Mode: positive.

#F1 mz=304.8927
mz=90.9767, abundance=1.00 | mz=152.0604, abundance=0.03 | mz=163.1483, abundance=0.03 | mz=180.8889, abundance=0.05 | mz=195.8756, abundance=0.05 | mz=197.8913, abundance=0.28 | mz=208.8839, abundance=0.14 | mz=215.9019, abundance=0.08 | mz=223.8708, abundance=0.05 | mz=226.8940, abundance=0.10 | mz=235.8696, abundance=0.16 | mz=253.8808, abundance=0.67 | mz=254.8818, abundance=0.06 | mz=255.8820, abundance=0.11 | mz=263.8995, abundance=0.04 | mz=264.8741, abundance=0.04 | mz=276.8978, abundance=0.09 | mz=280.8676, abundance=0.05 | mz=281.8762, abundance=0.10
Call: Likely inorganic or metal-containing ion. RT = 8.6 min

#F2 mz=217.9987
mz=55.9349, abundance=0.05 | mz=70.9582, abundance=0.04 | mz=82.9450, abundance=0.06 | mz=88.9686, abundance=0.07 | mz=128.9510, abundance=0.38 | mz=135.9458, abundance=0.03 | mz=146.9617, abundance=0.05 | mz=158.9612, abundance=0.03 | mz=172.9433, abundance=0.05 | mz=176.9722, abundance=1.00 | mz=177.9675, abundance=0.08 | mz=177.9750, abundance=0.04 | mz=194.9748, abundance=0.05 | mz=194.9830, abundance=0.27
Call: Likely inorganic or metal-containing ion. RT = 8.7 min

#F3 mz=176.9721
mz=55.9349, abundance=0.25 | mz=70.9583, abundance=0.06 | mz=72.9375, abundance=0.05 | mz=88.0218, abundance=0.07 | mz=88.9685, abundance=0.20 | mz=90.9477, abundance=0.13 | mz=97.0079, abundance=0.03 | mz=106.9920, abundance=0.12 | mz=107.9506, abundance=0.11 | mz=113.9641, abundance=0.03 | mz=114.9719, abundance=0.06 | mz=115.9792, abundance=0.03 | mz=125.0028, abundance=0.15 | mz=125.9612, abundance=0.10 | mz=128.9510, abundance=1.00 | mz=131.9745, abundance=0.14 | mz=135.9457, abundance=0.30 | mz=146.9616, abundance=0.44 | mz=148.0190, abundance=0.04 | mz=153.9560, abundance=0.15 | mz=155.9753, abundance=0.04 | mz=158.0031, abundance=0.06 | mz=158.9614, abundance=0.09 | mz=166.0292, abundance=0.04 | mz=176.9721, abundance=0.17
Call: Likely inorganic or metal-containing ion. RT = 8.7 min

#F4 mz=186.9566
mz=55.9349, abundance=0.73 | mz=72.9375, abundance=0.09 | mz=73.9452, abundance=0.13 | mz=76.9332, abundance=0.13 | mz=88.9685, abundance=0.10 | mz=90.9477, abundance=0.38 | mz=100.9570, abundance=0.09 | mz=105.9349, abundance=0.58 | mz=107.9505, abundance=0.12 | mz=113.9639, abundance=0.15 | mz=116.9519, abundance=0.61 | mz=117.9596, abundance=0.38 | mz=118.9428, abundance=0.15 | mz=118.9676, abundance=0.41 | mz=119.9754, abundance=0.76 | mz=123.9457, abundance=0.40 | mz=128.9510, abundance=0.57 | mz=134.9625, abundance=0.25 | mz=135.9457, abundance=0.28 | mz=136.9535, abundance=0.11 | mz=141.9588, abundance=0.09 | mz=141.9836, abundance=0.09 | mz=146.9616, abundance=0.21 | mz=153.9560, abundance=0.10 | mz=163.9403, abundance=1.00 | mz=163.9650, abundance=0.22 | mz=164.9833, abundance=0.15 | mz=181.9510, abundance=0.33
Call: Likely inorganic or metal-containing ion. RT = 8.5 min

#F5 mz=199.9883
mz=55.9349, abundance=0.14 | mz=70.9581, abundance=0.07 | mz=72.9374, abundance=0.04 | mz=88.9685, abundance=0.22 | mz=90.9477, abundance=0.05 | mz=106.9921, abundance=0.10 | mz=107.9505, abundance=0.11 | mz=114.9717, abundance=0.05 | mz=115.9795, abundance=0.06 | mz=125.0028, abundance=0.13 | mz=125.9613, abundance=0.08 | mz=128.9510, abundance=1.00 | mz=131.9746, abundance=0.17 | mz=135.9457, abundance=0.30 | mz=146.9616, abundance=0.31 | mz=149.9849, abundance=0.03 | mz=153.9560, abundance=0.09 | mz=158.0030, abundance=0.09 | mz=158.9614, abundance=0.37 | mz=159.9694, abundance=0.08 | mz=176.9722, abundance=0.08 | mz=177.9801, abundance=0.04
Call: Likely inorganic or metal-containing ion. RT = 8.6 min

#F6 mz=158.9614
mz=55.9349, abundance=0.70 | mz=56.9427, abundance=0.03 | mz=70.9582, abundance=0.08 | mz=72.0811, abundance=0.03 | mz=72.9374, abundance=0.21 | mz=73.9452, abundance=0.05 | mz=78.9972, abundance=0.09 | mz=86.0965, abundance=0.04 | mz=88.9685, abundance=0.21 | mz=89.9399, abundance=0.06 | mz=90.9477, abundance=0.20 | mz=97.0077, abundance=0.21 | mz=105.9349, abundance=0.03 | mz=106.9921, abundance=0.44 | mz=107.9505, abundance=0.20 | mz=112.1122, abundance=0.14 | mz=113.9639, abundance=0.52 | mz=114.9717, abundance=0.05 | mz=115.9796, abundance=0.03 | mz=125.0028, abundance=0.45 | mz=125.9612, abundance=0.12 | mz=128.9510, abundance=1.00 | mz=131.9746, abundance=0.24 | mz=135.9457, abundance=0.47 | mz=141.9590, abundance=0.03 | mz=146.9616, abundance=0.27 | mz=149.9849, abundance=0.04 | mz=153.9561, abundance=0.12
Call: Likely inorganic or metal-containing ion. RT = 8.6 min

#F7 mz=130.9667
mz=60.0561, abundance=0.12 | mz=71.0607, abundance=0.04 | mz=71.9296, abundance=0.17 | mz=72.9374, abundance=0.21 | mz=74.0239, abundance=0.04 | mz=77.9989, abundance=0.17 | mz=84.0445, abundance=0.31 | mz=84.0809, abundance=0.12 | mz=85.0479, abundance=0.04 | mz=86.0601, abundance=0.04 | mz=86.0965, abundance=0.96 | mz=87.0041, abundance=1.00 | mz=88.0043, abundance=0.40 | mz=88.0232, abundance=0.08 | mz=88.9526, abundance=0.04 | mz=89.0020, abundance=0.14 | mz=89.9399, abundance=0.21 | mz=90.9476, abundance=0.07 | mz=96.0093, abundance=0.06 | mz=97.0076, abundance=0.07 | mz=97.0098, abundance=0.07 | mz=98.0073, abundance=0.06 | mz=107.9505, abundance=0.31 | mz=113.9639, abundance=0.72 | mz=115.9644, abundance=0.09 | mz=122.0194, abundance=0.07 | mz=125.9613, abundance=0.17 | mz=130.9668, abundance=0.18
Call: Probably not a sample metabolite as such: iron adduct ion, FeC2H5NO2+. This scan alone may not settle the call. RT = 8.7 min

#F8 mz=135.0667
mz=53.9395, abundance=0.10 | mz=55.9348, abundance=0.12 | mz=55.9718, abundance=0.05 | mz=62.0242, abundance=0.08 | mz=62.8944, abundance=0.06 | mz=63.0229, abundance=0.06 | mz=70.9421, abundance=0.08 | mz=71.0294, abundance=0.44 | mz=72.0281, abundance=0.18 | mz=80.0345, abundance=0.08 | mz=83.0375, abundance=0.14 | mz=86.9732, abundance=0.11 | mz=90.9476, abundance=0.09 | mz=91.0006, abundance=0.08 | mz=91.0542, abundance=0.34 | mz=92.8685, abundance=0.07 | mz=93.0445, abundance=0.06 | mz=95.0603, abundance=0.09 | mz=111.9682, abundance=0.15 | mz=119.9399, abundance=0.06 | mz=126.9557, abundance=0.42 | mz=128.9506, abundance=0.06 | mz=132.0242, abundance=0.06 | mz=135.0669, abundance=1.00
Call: Ion formula probably C6H7N4+. This spectrum alone may not be enough to confirm it. Much of the strong signal is not assigned to this ion. RT = 8.5 min

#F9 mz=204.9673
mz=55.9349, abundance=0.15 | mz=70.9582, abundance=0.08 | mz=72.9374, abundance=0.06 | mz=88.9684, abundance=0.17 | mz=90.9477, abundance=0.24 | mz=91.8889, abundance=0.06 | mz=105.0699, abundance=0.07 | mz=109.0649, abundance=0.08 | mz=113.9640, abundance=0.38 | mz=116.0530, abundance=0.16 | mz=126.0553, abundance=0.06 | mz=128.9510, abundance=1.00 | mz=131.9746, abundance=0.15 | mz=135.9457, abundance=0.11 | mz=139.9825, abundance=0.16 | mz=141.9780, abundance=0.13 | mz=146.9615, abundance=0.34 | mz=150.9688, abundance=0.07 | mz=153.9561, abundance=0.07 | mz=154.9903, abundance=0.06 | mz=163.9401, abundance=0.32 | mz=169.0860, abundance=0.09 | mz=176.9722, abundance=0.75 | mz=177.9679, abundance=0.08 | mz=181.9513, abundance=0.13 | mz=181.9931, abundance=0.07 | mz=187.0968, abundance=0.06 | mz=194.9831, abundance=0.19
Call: Likely inorganic or metal-containing ion. RT = 8.6 min

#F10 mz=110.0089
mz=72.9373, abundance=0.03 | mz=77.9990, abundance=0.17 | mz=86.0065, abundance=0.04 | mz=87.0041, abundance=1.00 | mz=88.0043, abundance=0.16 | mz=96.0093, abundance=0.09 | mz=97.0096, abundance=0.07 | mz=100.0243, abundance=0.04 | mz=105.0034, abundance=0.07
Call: Probably not a sample metabolite as such: magnesium adduct ion, MgC3H4NO2+. RT = 8.8 min

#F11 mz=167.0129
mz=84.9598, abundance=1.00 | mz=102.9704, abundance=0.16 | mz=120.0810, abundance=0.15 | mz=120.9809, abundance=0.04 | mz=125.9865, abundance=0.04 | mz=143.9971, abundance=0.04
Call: Probably not a sample metabolite as such: calcium adduct ion, CaC5H7N2O2+. RT = 8.9 min

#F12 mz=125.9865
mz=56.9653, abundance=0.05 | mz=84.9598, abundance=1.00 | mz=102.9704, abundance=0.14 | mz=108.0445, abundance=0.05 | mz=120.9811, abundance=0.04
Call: Probably not a sample metabolite as such: calcium adduct ion, CaC3H4NO2+. RT = 8.7 min

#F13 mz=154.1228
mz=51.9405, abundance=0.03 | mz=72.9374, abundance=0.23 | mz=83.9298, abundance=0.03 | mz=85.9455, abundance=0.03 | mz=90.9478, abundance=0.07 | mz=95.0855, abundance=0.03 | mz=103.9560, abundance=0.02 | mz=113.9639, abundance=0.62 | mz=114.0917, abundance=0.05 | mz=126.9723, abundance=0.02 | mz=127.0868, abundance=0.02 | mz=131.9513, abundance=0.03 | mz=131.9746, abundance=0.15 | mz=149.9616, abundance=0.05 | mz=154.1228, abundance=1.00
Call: Likely inorganic or metal-containing ion. RT = 8.7 min

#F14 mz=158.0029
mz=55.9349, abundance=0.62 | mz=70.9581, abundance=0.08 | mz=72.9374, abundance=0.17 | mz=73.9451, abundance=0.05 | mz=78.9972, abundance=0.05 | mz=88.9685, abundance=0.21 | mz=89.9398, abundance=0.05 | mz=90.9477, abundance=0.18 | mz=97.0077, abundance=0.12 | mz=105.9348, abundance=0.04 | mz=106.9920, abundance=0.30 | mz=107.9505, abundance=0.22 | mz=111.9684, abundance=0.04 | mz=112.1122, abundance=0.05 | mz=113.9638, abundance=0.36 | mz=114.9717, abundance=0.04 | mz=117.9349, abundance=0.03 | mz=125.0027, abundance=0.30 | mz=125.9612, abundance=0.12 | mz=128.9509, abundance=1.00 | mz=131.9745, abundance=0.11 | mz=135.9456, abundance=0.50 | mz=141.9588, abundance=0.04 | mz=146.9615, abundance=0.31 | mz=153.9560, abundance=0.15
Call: Likely inorganic or metal-containing ion. RT = 8.8 min

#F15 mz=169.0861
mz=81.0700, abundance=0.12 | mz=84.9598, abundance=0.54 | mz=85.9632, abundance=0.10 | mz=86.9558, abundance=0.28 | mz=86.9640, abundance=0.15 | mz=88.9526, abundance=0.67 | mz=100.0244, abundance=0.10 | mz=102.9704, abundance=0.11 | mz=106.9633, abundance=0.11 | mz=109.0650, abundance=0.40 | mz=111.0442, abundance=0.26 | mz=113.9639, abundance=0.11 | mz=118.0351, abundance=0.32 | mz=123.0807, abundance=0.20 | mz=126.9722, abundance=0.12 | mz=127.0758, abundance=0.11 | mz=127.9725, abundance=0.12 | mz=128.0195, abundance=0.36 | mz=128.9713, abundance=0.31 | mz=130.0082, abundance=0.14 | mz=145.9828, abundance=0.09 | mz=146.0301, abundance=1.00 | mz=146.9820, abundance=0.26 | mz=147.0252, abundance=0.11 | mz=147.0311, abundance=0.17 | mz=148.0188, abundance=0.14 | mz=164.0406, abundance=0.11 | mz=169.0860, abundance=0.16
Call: Ion C9H13O3+, likely [M+H]+ of C9H12O3; structure open. Much of the strong signal is not assigned to this ion. RT = 8.5 min

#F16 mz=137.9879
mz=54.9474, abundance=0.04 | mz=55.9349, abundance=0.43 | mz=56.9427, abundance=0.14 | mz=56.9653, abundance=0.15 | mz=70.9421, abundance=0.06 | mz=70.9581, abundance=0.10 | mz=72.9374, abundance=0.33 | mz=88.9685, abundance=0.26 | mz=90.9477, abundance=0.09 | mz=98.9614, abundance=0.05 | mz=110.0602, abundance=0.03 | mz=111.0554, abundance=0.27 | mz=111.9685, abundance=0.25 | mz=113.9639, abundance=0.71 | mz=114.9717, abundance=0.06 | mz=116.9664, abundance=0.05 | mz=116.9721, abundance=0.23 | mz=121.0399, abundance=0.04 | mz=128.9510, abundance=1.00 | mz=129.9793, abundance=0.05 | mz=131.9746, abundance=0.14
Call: Likely inorganic or metal-containing ion. RT = 8.6 min

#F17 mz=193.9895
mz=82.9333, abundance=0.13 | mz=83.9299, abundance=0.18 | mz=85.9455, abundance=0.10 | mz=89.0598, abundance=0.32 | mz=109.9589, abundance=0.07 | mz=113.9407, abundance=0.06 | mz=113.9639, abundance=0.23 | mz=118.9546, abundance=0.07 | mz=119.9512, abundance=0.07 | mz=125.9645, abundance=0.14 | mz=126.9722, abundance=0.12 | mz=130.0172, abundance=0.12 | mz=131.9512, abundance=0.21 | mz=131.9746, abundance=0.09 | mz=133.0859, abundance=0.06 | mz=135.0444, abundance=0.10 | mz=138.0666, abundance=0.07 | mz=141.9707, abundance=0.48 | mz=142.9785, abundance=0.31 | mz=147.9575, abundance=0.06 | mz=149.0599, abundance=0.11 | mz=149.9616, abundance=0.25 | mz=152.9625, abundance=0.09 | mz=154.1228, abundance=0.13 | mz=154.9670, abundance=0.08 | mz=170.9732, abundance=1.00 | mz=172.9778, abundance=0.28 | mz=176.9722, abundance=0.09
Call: Likely inorganic or metal-containing ion. RT = 8.7 min

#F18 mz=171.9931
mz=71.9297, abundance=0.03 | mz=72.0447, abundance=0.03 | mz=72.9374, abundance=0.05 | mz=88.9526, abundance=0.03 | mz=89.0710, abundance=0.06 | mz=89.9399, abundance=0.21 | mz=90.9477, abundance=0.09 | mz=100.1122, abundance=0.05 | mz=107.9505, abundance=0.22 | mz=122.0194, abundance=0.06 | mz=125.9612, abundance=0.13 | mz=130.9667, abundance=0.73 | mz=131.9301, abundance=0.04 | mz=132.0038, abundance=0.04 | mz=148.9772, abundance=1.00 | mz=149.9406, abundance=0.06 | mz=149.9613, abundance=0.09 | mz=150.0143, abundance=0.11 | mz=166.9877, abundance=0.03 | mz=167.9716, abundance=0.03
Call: Likely inorganic or metal-containing ion. RT = 8.7 min

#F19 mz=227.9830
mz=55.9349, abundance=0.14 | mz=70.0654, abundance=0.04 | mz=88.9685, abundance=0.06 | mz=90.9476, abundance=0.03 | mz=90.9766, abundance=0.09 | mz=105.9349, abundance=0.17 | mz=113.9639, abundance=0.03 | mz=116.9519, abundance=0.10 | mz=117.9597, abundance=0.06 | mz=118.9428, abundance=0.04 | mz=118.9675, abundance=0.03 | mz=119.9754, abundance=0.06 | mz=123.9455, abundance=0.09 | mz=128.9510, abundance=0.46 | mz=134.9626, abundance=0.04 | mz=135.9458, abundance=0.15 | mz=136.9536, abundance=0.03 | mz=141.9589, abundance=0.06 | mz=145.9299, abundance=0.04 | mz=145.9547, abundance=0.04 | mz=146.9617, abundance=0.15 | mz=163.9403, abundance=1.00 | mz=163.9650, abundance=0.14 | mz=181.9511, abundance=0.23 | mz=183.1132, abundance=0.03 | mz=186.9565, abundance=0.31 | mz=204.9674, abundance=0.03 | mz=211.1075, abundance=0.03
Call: Likely inorganic or metal-containing ion. RT = 8.6 min

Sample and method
Run details: blank or medium control
